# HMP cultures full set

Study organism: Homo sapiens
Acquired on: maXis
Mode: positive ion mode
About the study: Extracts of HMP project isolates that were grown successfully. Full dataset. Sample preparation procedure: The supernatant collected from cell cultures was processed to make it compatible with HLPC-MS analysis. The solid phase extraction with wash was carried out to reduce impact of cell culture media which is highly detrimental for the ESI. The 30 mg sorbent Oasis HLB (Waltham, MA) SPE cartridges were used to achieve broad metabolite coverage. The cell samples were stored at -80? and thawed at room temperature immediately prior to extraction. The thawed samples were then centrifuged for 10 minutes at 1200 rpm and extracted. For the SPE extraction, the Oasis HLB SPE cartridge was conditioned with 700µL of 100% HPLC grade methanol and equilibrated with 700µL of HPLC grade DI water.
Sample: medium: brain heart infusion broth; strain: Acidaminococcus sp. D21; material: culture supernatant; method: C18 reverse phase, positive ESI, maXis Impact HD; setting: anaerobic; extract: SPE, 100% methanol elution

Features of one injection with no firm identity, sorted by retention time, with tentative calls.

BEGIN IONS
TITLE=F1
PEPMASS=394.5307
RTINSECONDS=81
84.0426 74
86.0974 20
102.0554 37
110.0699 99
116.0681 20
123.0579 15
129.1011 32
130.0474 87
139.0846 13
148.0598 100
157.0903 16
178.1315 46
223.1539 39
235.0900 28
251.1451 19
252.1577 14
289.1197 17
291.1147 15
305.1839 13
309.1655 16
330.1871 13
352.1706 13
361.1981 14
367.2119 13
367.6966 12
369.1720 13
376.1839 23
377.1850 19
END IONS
Fragments with one fitting formula: 102.0554 C4H8NO2+, 86.0974 C5H12N+. Often a marker: 86.0974 (leucine or isoleucine immonium); isomers are possible.

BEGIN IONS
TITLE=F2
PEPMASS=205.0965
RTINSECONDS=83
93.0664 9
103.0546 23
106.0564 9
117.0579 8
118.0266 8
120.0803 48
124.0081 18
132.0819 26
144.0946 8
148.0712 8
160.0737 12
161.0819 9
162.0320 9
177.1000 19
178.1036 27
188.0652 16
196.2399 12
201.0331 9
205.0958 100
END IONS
C11H13N2O2+; most likely C11H12N2O2 as [M+H]+. No structure assigned.

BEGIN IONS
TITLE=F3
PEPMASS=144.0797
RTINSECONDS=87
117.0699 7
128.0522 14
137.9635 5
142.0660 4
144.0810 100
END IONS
Tentative composition C10H10N+.

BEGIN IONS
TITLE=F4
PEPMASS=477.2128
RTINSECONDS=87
115.0860 4
127.0890 8
129.0999 4
130.0644 5 C9H8N+
143.0738 8
144.0784 100
145.0881 11 C10H11N+•
147.0493 4
155.0581 5
171.0729 4
217.0959 65 C12H13N2O2+
242.1158 4
247.1238 5 C17H15N2+
261.1162 4
300.0771 5 C18H10N3O2+
312.1313 4 C17H18N3O3+
317.0760 5
330.2211 4
334.0255 5
344.1298 4
365.1376 4
378.8152 4
395.1766 6
395.8265 4
417.2283 5
474.1945 4
474.2564 6
475.1970 4
END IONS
C26H29N4O5+; most likely C26H28N4O5 as [M+H]+. No structure assigned. Estimated probability 0.82.

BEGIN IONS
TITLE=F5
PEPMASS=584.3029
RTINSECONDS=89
84.0767 5
86.0598 12 C4H8NO+
127.0861 33 C6H11N2O+
128.0840 4
143.0811 5 C6H11N2O2+
147.0752 5 C5H11N2O3+
155.0819 45 C7H11N2O2+
171.0763 16 C7H11N2O3+
195.1470 4
228.1532 4
240.1301 6 C6H18N5O5+
256.1609 9 C7H22N5O5+
268.1255 23 C7H18N5O6+
283.1069 5 C16H15N2O3+
311.1469 5
325.1514 6
337.0892 4
410.2416 8
413.2100 5
430.2325 16 C23H32N3O5+
431.2413 5
438.2330 32 C20H32N5O6+
439.2307 6
468.1607 6 C18H24N6O9+•
518.2703 4 C24H36N7O6+ (CH6O3 lost)
527.2795 8 C23H39N6O8+ (C2H3NO lost)
566.3498 4
584.3055 100 C25H42N7O9+ precursor
END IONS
C25H42N7O9+; most likely C25H41N7O9 as [M+H]+. No structure assigned. This scan alone may not settle the call. Estimated probability 0.75.

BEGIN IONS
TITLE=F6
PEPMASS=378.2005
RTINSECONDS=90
103.0506 8 C3H7N2O2+
116.0355 10
116.0696 56 C5H10NO2+
117.0576 8
120.0796 37 C8H10N+
121.0863 19 C5H13O3+
127.0815 13
130.0558 8
136.0771 79
137.0760 23
155.0782 30
159.0863 8
167.0817 9 C8H11N2O2+
169.1341 54 C9H17N2O+
173.0914 100 C7H13N2O3+
174.0974 17
183.1215 9
197.1267 82 C10H17N2O2+
198.1294 11
213.1084 8
230.1144 33
235.1454 10
263.1397 15 C14H19N2O3+
264.1421 8
279.1353 15
280.0918 8 C12H14N3O5+ (C7H14 lost)
367.0799 8
378.1999 66 C19H28N3O5+ precursor
END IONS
C19H28N3O5+; most likely C19H27N3O5 as [M+H]+. No structure assigned. This scan alone may not settle the call. Estimated probability 0.77.
Possible structures for C19H27N3O5 [M+H]+ (probability): Val-Tyr-Pro, CC(C)C(N)C(=O)NC(Cc1ccc(O)cc1)C(=O)N1CCCC1C(=O)O, p=27% | Tyr-Val-Pro, CC(C)C(NC(=O)C(N)Cc1ccc(O)cc1)C(=O)N1CCCC1C(=O)O, p=17% | something else, p=56%

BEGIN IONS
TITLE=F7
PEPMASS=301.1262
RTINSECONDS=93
84.9552 12
114.9509 7
124.0848 6 C4H11N3Na+
130.0647 100 C9H8N+
131.0710 19
132.0683 6
136.0765 40 C8H10NO+
139.0843 5 C5H12N2NaO+
144.0794 5 C10H10N+
145.0946 5
155.0427 5 C4H8N2NaO3+
155.0806 6 C7H11N2O2+
169.0765 24 C11H9N2+
170.0603 17 C11H8NO+
186.1035 6 C11H12N3+
188.0553 6
197.0727 11
210.1263 5
214.0934 8 C10H13N3NaO+ (C3H5NO2 lost)
224.0472 5
261.1208 92 C12H18N2NaO3+ (CN2 lost)
262.1284 6
271.0834 6
280.0950 20
282.0773 6
284.0985 88 C13H15N3NaO3+ (NH3 lost)
285.1065 21 C13H16N3NaO3+•
288.2115 5
END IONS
C13H18N4NaO3+; most likely C13H18N4O3 as [M+Na]+. No structure assigned. This scan alone may not settle the call. Estimated probability 0.73.
Possible structures for C13H18N4O3 [M+Na]+ (probability): Pentoxifylline, CC(=O)CCCCn1c(=O)c2c(ncn2C)n(C)c1=O, p=15% | something else, p=85%

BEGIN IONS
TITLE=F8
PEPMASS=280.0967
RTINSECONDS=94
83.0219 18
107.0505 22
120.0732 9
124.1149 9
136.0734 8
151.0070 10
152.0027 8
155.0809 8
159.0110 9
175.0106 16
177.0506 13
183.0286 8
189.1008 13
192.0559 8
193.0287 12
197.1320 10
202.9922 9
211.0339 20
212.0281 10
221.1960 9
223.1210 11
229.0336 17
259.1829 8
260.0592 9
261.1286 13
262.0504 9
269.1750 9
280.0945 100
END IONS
Tentative composition C17H14NO3+. May be an in-source fragment. Much of the strong signal is not assigned to this ion.

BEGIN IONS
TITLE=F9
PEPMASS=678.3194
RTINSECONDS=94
130.0481 6
130.0623 6
136.0773 7
147.0738 5
159.0873 7 C5H11N4O2+
165.0751 6 C6H13O5+
182.0830 5
190.0607 23 C9H8N3O2+
228.1050 6
235.0814 81
236.0837 7
244.1272 20
245.1261 5
261.1230 20 C14H17N2O3+
287.0995 8
288.0871 9
294.1155 6
296.1234 5
304.1037 25
322.1128 19
389.1956 7
416.6526 5
417.1867 13
418.1846 7
418.6849 6
435.1974 12
482.2383 7
678.3171 100 C29H44N9O10+ precursor
END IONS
Tentative composition C29H44N9O10+. This scan alone may not settle the call. Estimated probability 0.77.

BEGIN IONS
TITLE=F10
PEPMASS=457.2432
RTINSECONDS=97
84.0788 9
86.0964 10 C5H12N+
98.0594 4 C5H8NO+
110.0689 13
116.0681 8
129.1016 6 C6H13N2O+
136.0756 26 C8H10NO+
147.0448 5 C9H7O2+
153.1103 3
154.0751 11
155.0779 19
169.1308 15
197.1265 45 C10H17N2O2+
197.1666 4
198.1277 8
203.1035 19 C8H15N2O4+
208.1003 3
226.1247 4
228.0815 3
233.1391 4
261.1232 100 C14H17N2O3+
262.1272 19
263.1137 4
327.1219 5 C19H19O5+
337.1529 4
356.2035 4
360.6867 20
361.1865 15 C18H25N4O4+ (C6H8O lost)
END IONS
[M+H]+ of C24H32N4O5; a weak lead is Mabetailiamide, CC(C)C1NC(=O)C2CCCN2C(=O)C(Cc2ccc(O)cc2)NC(=O)C2CCCN2C1=O or something close to it. Likely class: Carboxylic acids and derivatives. Estimated probability 0.52.
Possible structures for C24H32N4O5 [M+H]+ (probability): Mabetailiamide, CC(C)C1NC(=O)C2CCCN2C(=O)C(Cc2ccc(O)cc2)NC(=O)C2CCCN2C1=O, p=52% | something else, p=48%

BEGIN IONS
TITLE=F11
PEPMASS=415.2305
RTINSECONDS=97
84.0438 4 C4H6NO+
86.0616 4
110.0707 10 C5H8N3+
117.0616 5
129.0981 5
143.1149 9
150.0494 5 C3H8N3O4+
171.0878 6
183.1515 7
190.0100 5 C7H5NNaO4+
191.1245 4
199.1077 4
211.0775 4
219.1107 100
229.1556 4
237.1254 11
243.1245 5
247.1226 5 C17H15N2+
267.1085 4
289.1113 4
315.6607 5
316.1829 7
320.1254 4
324.9936 6
375.0581 5
395.0710 4
396.2080 5
413.2881 5
END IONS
Tentative composition C20H32N4NaO4+. This ion alone may not settle the call. Estimated probability 0.83.

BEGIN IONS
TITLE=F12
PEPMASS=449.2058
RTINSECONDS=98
85.0464 6
104.0507 89
116.0694 48 C5H10NO2+
117.0720 7
130.0854 28 C6H12NO2+
131.0854 8 C10H11+
141.0651 33 C6H9N2O2+
145.0847 6 C7H13O3+
157.0979 9 C7H13N2O2+
159.1007 6 C8H15O3+
171.1138 8
175.1047 29
185.0924 100 C8H13N2O3+
196.0279 6 C5H10NO5S+
203.1020 41 C8H15N2O4+
205.0937 8
244.1088 8
246.0974 6 C10H16NO6+
247.1112 77 C10H19N2O3S+
248.1130 14
289.1339 6
290.1083 7
292.0866 6
316.1320 84 C13H22N3O4S+
334.1386 22 C16H20N3O5+
360.6681 6
387.1619 6
431.1922 10 C18H31N4O6S+ (H2O lost)
END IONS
[M+H]+ of C18H32N4O7S; a weak lead is CSCCC(NC(=O)C(NC(=O)C(N)C(C)O)C(C)O)C(=O)N1CCCC1C(=O)O or something close to it. Likely class: Carboxylic acids and derivatives. Estimated probability 0.55.
Possible structures for C18H32N4O7S [M+H]+ (probability): CSCCC(NC(=O)C(NC(=O)C(N)C(C)O)C(C)O)C(=O)N1CCCC1C(=O)O, p=55% | something else, p=45%

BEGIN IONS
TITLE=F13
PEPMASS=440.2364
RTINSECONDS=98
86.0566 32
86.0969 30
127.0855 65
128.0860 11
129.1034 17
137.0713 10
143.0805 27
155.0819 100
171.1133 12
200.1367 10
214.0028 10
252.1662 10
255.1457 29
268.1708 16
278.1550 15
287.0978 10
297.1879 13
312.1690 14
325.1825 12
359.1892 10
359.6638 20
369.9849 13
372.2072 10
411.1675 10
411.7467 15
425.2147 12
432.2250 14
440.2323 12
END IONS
Fragments with one fitting formula: 86.0969 C5H12N+. Often a marker: 86.0969 (leucine or isoleucine immonium); isomers are possible.

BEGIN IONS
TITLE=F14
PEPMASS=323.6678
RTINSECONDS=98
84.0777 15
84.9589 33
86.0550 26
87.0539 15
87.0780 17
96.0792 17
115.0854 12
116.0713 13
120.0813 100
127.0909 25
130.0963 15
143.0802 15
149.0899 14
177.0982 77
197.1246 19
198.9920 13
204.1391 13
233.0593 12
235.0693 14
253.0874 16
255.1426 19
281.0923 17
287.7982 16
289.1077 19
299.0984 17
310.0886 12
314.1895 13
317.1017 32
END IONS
Fragments with one fitting formula: 120.0813 C8H10N+, 116.0713 C5H10NO2+, 115.0854 C5H11N2O+, 87.0539 C3H7N2O+. Often a marker: 120.0813 (phenylalanine immonium); isomers are possible.

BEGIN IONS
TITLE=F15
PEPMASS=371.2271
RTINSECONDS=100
84.0791 12
85.0868 18
86.0594 9 C4H8NO+
86.0975 13
87.0557 9 C3H7N2O+
129.1012 95 C6H13N2O+
130.0870 10 C6H12NO2+
130.1013 8
147.1134 14 C6H15N2O2+
156.0710 13
157.0665 8
180.0763 8 C8H10N3O2+
194.1267 9 C10H16N3O+
196.0805 8
223.1106 11
229.1399 8
240.1332 40 C11H18N3O3+
241.1238 11
241.1427 12
242.0340 8
296.0934 9
300.0586 10
306.8089 9
309.8354 10
346.0796 15
354.1928 10
369.6899 8
371.2289 100 C17H31N4O5+ precursor
END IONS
Tentative composition C17H31N4O5+. This scan alone may not settle the call. Estimated probability 0.81.

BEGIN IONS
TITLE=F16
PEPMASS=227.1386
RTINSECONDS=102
84.0805 1 C5H10N+
86.0589 9 C4H8NO+
86.0954 18 C5H12N+
87.0928 1
114.0526 12
114.0901 1 C6H12NO+
125.0835 1
126.0415 1
130.0618 1
136.1122 2 C9H14N+ (C2H5NO3 lost)
141.0636 1
142.0717 1
143.0805 1
151.0514 1
153.0654 1
153.1398 3
158.1136 1
158.9686 1
165.0762 1
167.0699 1
170.0676 6 C7H10N2O3+•
171.0712 1
181.1364 1
183.1184 1
183.1489 2 C10H19N2O+ (CO2 lost)
199.1429 5 C10H19N2O2+ (CO lost)
200.1495 1
227.1388 100 C11H19N2O3+ precursor
END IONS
[M+H]+ of C11H18N2O3; a weak lead is cyclo(L-Leu-L-4-Hyp), CC(C)CC1NC(=O)C2CC(O)CN2C1=O or something close to it. Estimated probability 0.63.
Possible structures for C11H18N2O3 [M+H]+ (probability): CCC(C)C1NC(=O)C2CC(O)CN2C1=O, p=8% | cyclo(L-Leu-L-4-Hyp), CC(C)CC1NC(=O)C2CC(O)CN2C1=O, p=6% | something else, p=86%

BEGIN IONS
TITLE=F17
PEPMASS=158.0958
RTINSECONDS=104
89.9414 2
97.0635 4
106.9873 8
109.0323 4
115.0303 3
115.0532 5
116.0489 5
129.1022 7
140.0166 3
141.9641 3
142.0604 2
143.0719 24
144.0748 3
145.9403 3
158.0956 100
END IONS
C11H12N+; most likely C11H11N as [M+H]+. No structure assigned.

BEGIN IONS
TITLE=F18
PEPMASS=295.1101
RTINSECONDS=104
85.0390 8 C3H5N2O+
91.0776 4
106.0721 3
107.0476 17 C7H7O+
112.9523 4
113.0293 3
113.0714 3
119.0489 11 C8H7O+
131.0486 4
136.0762 12 C8H10NO+
141.0650 16 C6H9N2O2+
147.0412 9
157.0617 4
162.0751 3
164.0676 3
167.0726 4
173.0722 4
191.0746 4 C8H15O3S+
191.1248 4
202.0816 6
222.0955 4
232.1384 4
234.8172 3
247.1074 100 C13H15N2O3+ (CH4S lost)
248.1104 8
267.1685 3
279.1099 3
295.1136 6 C14H19N2O3S+ precursor
END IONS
Tentative composition C14H19N2O3S+. Estimated probability 0.58.
Possible structures for C14H18N2O3S [M+H]+ (probability): CSCCC1NC(=O)C(Cc2ccc(O)cc2)NC1=O, p=38% | something else, p=62%

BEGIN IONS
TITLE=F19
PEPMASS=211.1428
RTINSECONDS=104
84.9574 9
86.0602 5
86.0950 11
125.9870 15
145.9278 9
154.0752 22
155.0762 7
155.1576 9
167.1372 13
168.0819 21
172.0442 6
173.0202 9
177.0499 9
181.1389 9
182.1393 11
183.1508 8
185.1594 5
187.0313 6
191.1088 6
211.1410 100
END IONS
Fragments with one fitting formula: 86.0950 C5H12N+, 86.0602 C4H8NO+. Often a marker: 86.0950 (leucine or isoleucine immonium); isomers are possible.
